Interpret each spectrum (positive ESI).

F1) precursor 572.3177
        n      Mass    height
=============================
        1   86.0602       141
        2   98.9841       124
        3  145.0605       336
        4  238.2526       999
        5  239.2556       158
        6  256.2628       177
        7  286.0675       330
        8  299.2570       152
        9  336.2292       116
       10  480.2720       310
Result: Fragments with one fitting formula: 86.0602 C4H8NO+. No formula scored well. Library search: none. tR 294 s.

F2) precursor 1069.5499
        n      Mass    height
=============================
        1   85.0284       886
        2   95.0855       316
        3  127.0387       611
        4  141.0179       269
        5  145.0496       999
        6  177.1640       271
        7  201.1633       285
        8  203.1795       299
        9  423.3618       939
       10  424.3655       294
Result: Likely Soyasaponin bg, CC1=C(O)C(=O)CC(OC2CC(C)(C)CC3C4=CCC5C6(C)CCC(OC7OC(C(=O)O)C(O)C(O)C7OC7OC(CO)C(O)C(O)C7OC7OC(C)C(O)C(O)C7O)C(C)(CO)C6CCC5(C)C4(C)CCC23C)O1 or a close isomer (C54H84O21, [M+H]+). tR 278 s.
Candidates, with the chance of each: Soyasaponin bg, CC1=C(O)C(=O)CC(OC2CC(C)(C)CC3C4=CCC5C6(C)CCC(OC7OC(C(=O)O)C(O)C(O)C7OC7OC(CO)C(O)C(O)C7OC7OC(C)C(O)C(O)C7O)C(C)(CO)C6CCC5(C)C4(C)CCC23C)O1 as [M+H]+ (21%); Primulic acid, CC1OC(OC2C(OC3CCC4(C)C(CCC5(C)C4CC=C4C6CC(C)(C)CCC6(CO)C(O)CC45C)C3(C)C)OC(C(=O)O)C(OC3OC(COC4OC(CO)C(O)C(O)C4O)C(O)C(O)C3O)C2O)C(O)C(O)C1O as [M+H-2H2O]+ (3%); not listed (76%)
Peak formulas, by exact mass: 423.3618 C30H47O+; 203.1795 C15H23+; 201.1633 C15H21+; 177.1640 C13H21+; 145.0496 C6H9O4+; 141.0179 C6H5O4+; 127.0387 C6H7O3+; 95.0855 C7H11+; 85.0284 C4H5O2+

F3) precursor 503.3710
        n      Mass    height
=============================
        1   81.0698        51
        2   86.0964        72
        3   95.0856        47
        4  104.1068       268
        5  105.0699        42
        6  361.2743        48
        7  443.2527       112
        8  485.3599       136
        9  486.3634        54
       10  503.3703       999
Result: Neutral losses: H2O to 485.3599. Fragments with one fitting formula: 105.0699 C8H9+, 104.1068 C5H14NO+, 95.0856 C7H11+, 86.0964 C5H12N+, 81.0698 C6H9+. No formula scored well. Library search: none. tR 302 s.

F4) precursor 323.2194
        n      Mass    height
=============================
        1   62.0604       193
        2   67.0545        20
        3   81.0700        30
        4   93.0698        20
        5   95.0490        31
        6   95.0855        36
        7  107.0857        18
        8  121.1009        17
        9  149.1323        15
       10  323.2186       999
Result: Fragments with one fitting formula: 149.1323 C11H17+, 121.1009 C9H13+, 107.0857 C8H11+, 95.0855 C7H11+, 93.0698 C7H9+, 81.0700 C6H9+, 67.0545 C5H7+, 62.0604 C2H8NO+. No formula scored well. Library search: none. tR 288 s.

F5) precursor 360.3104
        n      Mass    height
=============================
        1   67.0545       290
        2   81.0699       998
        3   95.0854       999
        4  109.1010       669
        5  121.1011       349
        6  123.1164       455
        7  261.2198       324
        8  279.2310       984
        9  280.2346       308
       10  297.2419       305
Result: Likely formula C20H38O4 ([M+NH4]+, ion C20H42NO4+). tR 278 s.
Peak formulas, by exact mass: 297.2419 C18H33O3+ (C2H9NO lost); 279.2310 C18H31O2+ (C2H11NO2 lost); 261.2198 C18H29O+ (C2H13NO3 lost); 123.1164 C9H15+; 121.1011 C9H13+; 109.1010 C8H13+; 95.0854 C7H11+; 81.0699 C6H9+; 67.0545 C5H7+

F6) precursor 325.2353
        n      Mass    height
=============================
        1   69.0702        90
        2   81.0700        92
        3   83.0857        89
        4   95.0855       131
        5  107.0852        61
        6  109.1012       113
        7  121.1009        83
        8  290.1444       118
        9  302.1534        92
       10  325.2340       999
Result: Fragments with one fitting formula: 121.1009 C9H13+, 109.1012 C8H13+, 107.0852 C8H11+, 95.0855 C7H11+, 83.0857 C6H11+, 81.0700 C6H9+, 69.0702 C5H9+. No formula scored well. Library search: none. tR 281 s.

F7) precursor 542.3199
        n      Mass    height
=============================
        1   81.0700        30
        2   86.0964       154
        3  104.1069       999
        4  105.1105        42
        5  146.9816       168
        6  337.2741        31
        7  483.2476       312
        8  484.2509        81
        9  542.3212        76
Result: Likely formula C26H50NO7P ([M+Na]+, ion C26H50NNaO7P+). Likely class: Glycerophospholipids. tR 304 s.
Peak formulas, by exact mass: 542.3212 C26H50NNaO7P+ (precursor); 483.2476 C23H41NaO7P+ (C3H9N lost); 146.9816 C2H5NaO4P+; 104.1069 C5H14NO+; 86.0964 C5H12N+

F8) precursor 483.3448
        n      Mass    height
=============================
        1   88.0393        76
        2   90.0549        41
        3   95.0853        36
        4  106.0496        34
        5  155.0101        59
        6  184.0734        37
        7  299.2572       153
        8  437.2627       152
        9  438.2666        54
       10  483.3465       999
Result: Fragments with one fitting formula: 106.0496 C3H8NO3+, 95.0853 C7H11+, 90.0549 C3H8NO2+, 88.0393 C3H6NO2+. No formula scored well. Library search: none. tR 297 s.

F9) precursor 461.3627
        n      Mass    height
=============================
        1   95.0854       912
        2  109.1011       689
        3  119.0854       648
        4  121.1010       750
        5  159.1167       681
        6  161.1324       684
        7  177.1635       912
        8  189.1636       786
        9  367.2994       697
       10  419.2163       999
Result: Likely formula C29H48O4 ([M+H]+, ion C29H49O4+). tR 299 s.
Peak formulas, by exact mass: 367.2994 C26H39O+ (C3H10O3 lost); 189.1636 C14H21+; 177.1635 C13H21+; 161.1324 C12H17+; 159.1167 C12H15+; 121.1010 C9H13+; 119.0854 C9H11+; 109.1011 C8H13+; 95.0854 C7H11+

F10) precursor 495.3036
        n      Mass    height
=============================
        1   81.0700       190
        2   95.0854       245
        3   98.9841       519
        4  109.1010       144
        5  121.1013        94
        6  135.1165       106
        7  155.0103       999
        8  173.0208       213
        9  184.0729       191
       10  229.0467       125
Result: Likely formula C24H47O8P ([M+H]+, ion C24H48O8P+). Likely class: Glycerophospholipids. tR 304 s.
Peak formulas, by exact mass: 229.0467 C6H14O7P+; 184.0729 C9H12O4+•; 173.0208 C3H10O6P+; 155.0103 C3H8O5P+; 135.1165 C10H15+; 121.1013 C9H13+; 109.1010 C8H13+; 98.9841 H4O4P+; 95.0854 C7H11+; 81.0700 C6H9+

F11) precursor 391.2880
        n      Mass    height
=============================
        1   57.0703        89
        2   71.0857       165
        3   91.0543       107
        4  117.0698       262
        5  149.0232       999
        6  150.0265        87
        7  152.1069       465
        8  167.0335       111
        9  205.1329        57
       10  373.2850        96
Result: Fragments with one fitting formula: 117.0698 C9H9+, 91.0543 C7H7+, 71.0857 C5H11+, 57.0703 C4H9+. No formula scored well. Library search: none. tR 307 s.

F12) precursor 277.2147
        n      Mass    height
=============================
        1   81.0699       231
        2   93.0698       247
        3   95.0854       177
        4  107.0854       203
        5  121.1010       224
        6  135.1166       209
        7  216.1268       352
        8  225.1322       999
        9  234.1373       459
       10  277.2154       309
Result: Composition C18H29O2+; not identified further. Much of the strong signal is not assigned to this ion. tR 296 s.

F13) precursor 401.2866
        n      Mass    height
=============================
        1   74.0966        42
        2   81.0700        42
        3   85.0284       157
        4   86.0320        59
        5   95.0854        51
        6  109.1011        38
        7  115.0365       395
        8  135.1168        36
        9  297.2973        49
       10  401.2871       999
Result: Best ion formula, uncertain: C20H42NaO6+. This scan alone may not settle the call. tR 308 s.
Peak formulas, by exact mass: 401.2871 C20H42NaO6+ (precursor); 135.1168 C10H15+; 115.0365 C3H8NaO3+; 109.1011 C8H13+; 95.0854 C7H11+; 85.0284 C4H5O2+; 81.0700 C6H9+

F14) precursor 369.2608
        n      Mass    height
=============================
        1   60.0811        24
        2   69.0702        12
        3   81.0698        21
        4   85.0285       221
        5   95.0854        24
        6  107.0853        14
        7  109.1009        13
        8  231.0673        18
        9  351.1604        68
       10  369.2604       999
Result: Best ion formula, uncertain: C19H38NaO5+. tR 282 s.
Peak formulas, by exact mass: 369.2604 C19H38NaO5+ (precursor); 109.1009 C8H13+; 107.0853 C8H11+; 95.0854 C7H11+; 85.0285 C4H5O2+; 81.0698 C6H9+; 69.0702 C5H9+

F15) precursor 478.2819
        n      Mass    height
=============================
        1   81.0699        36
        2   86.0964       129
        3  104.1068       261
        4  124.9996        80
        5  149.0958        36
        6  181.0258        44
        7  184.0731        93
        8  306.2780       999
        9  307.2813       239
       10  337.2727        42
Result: Best ion formula, uncertain: C26H40NO7+. This spectrum alone may not be enough to confirm it. tR 303 s.
Peak formulas, by exact mass: 337.2727 C21H37O3+; 306.2780 C20H36NO+; 104.1068 C5H14NO+; 86.0964 C5H12N+

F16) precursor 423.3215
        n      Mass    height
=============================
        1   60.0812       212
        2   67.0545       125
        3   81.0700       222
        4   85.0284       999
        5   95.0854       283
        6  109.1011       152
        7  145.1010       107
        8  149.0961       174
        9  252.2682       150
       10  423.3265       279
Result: Best ion formula, uncertain: C29H43O2+. Another ion of the same compound would help confirm this. tR 303 s.
Peak formulas, by exact mass: 423.3265 C29H43O2+ (precursor); 149.0961 C10H13O+; 145.1010 C11H13+; 109.1011 C8H13+; 95.0854 C7H11+; 85.0284 C4H5O2+; 81.0700 C6H9+; 67.0545 C5H7+

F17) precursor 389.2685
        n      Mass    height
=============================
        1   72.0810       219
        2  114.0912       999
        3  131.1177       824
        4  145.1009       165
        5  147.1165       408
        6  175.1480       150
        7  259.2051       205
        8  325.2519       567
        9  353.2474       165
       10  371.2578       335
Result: Likely formula C24H36O4 ([M+H]+, ion C24H37O4+). Likely class: Steroids and steroid derivatives. tR 291 s.
Candidates for C24H36O4 [M+H]+, with the chance of each: 3,12-Diketocholanic acid, CC(CCC(=O)O)C1CCC2C3CCC4CC(=O)CCC4(C)C3CC(=O)C12C (43%); 3,6-Diketocholanic acid, CC(CCC(=O)O)C1CCC2C3CC(=O)C4CC(=O)CCC4(C)C3CCC12C (3%); 3beta-Hydroxy-19-oxochol-5-en-24-oic Acid, CC(CCC(=O)O)C1CCC2C3CC=C4CC(O)CCC4(C=O)C3CCC12C (3%); not listed (51%)
Peak formulas, by exact mass: 371.2578 C24H35O3+ (H2O lost); 353.2474 C24H33O2+ (2 H2O lost); 325.2519 C23H33O+ (CH2O2 + H2O lost); 259.2051 C18H27O+; 175.1480 C13H19+; 147.1165 C11H15+; 145.1009 C11H13+

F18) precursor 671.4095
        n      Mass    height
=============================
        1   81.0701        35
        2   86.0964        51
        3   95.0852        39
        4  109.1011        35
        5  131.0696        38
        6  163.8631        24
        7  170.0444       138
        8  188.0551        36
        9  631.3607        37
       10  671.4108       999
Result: Fragments with one fitting formula: 109.1011 C8H13+, 95.0852 C7H11+, 86.0964 C5H12N+, 81.0701 C6H9+. No formula scored well. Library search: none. tR 293 s.

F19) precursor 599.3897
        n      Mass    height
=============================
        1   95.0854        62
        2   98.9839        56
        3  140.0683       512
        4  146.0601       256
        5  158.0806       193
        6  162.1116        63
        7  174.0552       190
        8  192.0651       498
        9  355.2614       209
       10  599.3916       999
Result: Fragments with one fitting formula: 95.0854 C7H11+. No formula scored well. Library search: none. tR 300 s.

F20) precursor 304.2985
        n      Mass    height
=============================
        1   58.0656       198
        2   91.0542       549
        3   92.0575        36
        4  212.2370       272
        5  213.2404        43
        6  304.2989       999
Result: Likely Benzododecinium, CCCCCCCCCCCC[N+](C)(C)Cc1ccccc1 or a close isomer (C21H38N, [M]+). Likely class: Benzene and substituted derivatives. tR 307 s.
Candidates for C21H38N [M]+, with the chance of each: Benzododecinium, CCCCCCCCCCCC[N+](C)(C)Cc1ccccc1 (83%); not listed (17%)
Peak formulas, by exact mass: 304.2989 C21H38N+ (precursor); 212.2370 C14H30N+ (C7H8 lost); 91.0542 C7H7+; 58.0656 C3H8N+

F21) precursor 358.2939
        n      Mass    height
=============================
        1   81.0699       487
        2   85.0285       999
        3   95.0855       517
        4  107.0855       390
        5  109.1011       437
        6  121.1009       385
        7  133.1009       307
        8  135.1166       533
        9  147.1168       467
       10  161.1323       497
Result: Ranked ion formulas (unconfirmed): C20H40NO4+ (score 0.60, explains 83%). If C20H40NO4+: fragment formulas: 161.1323 C12H17+, 147.1168 C11H15+, 135.1166 C10H15+, 133.1009 C10H13+, 121.1009 C9H13+, 109.1011 C8H13+, 107.0855 C8H11+, 95.0855 C7H11+, 85.0285 C4H5O2+, 81.0699 C6H9+. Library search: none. tR 294 s.

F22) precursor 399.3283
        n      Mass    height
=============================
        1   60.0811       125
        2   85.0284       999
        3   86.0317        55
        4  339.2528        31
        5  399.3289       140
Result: Best ion formula, uncertain: C27H43O2+. This scan alone may not settle the call. tR 307 s.
Peak formulas, by exact mass: 399.3289 C27H43O2+ (precursor); 85.0284 C4H5O2+

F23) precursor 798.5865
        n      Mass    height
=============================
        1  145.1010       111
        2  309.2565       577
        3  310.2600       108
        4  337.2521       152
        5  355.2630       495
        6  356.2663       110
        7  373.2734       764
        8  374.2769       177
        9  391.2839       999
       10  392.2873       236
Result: Likely 12-Ketolithocholic acid, CC(CCC(=O)O)C1CCC2C3CCC4CC(O)CCC4(C)C3CC(=O)C12C or a close isomer (C24H38O4, [2M+NH4]+). Likely class: Steroids and steroid derivatives. Another ion of the same compound would help confirm this. tR 284 s.
Peak formulas, by exact mass: 391.2839 C24H39O4+; 373.2734 C24H37O3+; 355.2630 C24H35O2+; 337.2521 C24H33O+; 309.2565 C23H33+; 145.1010 C11H13+

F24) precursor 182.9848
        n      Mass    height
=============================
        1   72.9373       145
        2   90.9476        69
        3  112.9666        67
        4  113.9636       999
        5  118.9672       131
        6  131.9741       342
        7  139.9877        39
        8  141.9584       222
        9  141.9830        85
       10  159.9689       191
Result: Likely inorganic or metal-containing ion. tR 303 s.

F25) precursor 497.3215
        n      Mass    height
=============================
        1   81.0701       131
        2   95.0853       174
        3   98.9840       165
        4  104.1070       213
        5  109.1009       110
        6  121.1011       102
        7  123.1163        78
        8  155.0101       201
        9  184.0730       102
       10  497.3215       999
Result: Fragments with one fitting formula: 123.1163 C9H15+, 121.1011 C9H13+, 109.1009 C8H13+, 104.1070 C5H14NO+, 95.0853 C7H11+, 81.0701 C6H9+. No formula scored well. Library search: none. tR 301 s.

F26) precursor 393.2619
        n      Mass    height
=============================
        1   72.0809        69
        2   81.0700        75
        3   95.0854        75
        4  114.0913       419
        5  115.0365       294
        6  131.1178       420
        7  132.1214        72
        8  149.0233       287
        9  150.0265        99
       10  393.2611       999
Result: Best ion formula, uncertain: C21H38NaO5+. This scan alone may not settle the call. tR 302 s.

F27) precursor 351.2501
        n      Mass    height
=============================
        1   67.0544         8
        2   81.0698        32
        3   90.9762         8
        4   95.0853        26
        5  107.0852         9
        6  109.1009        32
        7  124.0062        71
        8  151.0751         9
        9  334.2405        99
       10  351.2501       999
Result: Best ion formula, uncertain: C21H35O4+. This scan alone may not settle the call. tR 293 s.

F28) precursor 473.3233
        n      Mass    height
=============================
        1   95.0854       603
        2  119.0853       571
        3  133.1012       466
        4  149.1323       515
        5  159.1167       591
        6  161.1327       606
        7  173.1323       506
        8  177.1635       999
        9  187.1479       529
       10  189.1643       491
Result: Composition C29H45O5+; not identified further. This scan alone may not settle the call. tR 288 s.
Peak formulas, by exact mass: 189.1643 C14H21+; 187.1479 C14H19+; 177.1635 C13H21+; 173.1323 C13H17+; 161.1327 C12H17+; 159.1167 C12H15+; 149.1323 C11H17+; 133.1012 C10H13+; 119.0853 C9H11+; 95.0854 C7H11+

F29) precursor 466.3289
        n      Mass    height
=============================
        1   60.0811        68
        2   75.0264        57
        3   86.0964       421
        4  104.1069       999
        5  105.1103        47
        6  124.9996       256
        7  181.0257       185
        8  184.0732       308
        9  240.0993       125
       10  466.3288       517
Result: Probably LPC O-15:1, C23H48NO6P, as [M+H]+. This scan alone may not settle the call. tR 305 s.
Peak formulas, by exact mass: 466.3288 C23H49NO6P+ (precursor); 240.0993 C8H19NO5P+; 184.0732 C5H15NO4P+; 181.0257 C5H10O5P+; 124.9996 C2H6O4P+; 104.1069 C5H14NO+; 86.0964 C5H12N+; 60.0811 C3H10N+

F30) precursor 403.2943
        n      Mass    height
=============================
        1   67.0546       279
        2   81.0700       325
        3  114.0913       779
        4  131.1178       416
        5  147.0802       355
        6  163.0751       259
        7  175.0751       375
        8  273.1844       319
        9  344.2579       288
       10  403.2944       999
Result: Best ion formula, uncertain: C24H39N2O3+. tR 287 s.
Peak formulas, by exact mass: 403.2944 C24H39N2O3+ (precursor); 344.2579 C22H34NO2+ (C2H5NO lost); 273.1844 C18H25O2+; 175.0751 C11H11O2+; 163.0751 C10H11O2+; 147.0802 C10H11O+; 131.1178 C6H15N2O+; 114.0913 C6H12NO+; 81.0700 C6H9+; 67.0546 C5H7+

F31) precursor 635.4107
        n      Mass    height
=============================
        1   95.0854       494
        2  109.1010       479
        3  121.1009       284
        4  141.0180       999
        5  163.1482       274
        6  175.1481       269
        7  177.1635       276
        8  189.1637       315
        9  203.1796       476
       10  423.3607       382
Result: Likely formula C36H58O9 ([M+H]+, ion C36H59O9+). tR 287 s.
Candidates for C36H58O9 [M+H]+, with the chance of each: soyasapogenol B 3-O-beta-glucuronide, CC1(C)CC(O)C2(C)CCC3(C)C(=CCC4C5(C)CCC(OC6OC(C(=O)O)C(O)C(O)C6O)C(C)(CO)C5CCC43C)C2C1 (17%); not listed (83%)
Peak formulas, by exact mass: 423.3607 C30H47O+; 203.1796 C15H23+; 189.1637 C14H21+; 177.1635 C13H21+; 175.1481 C13H19+; 163.1482 C12H19+; 141.0180 C6H5O4+; 121.1009 C9H13+; 109.1010 C8H13+; 95.0854 C7H11+

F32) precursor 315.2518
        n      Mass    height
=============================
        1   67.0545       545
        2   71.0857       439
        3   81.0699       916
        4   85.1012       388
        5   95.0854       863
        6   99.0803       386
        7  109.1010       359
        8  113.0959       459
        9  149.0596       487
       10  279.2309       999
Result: Likely formula C18H34O4 ([M+H]+, ion C18H35O4+). Likely class: Fatty Acyls. tR 289 s.
Peak formulas, by exact mass: 279.2309 C18H31O2+ (2 H2O lost); 113.0959 C7H13O+; 109.1010 C8H13+; 99.0803 C6H11O+; 95.0854 C7H11+; 85.1012 C6H13+; 81.0699 C6H9+; 71.0857 C5H11+; 67.0545 C5H7+

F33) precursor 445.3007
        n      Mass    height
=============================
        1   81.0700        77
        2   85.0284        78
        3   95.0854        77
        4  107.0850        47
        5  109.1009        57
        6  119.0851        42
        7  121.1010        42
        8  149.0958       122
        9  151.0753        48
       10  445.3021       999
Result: Best ion formula, uncertain: C24H42N2NaO4+. Another ion of the same compound would help confirm this. tR 293 s.
Peak formulas, by exact mass: 445.3021 C24H42N2NaO4+ (precursor); 151.0753 C9H11O2+; 149.0958 C10H13O+; 121.1010 C9H13+; 119.0851 C9H11+; 109.1009 C8H13+; 107.0850 C8H11+; 95.0854 C7H11+; 85.0284 C4H5O2+; 81.0700 C6H9+

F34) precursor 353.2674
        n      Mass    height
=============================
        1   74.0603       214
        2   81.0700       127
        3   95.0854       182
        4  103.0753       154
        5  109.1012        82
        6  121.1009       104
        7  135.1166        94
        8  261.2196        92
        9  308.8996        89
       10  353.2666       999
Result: Best ion formula, uncertain: C19H38NaO4+. tR 306 s.
Peak formulas, by exact mass: 353.2666 C19H38NaO4+ (precursor); 135.1166 C10H15+; 121.1009 C9H13+; 109.1012 C8H13+; 103.0753 C5H11O2+; 95.0854 C7H11+; 81.0700 C6H9+

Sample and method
Sample origin: Mus musculus
Mass spectrometer: Q Exactive
Run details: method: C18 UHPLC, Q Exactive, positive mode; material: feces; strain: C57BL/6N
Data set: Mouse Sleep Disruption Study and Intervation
